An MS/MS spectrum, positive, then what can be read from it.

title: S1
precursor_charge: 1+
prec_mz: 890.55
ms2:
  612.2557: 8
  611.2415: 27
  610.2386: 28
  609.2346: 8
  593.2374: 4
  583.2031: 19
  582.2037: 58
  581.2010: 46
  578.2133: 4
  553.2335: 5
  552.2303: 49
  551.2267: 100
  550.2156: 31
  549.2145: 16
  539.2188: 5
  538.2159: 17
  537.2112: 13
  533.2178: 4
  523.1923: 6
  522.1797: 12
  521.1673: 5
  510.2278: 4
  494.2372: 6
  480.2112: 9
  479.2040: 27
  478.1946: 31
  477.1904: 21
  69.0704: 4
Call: Tentative composition C54H73N4O7+. The selected precursor is its M+1 isotope peak. Retention time: 604 s.

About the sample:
Organism: Euphorbiaceae
Instrument: Q-Exactive Plus
Preparation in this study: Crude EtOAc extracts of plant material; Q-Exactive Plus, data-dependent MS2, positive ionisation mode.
Method: Q-Exactive Plus, ddMS2, positive mode
Extract: ethyl acetate
Material: plant crude extract
Setting: New Caledonia
Project: New Caledonian Euphorbiaceae part1
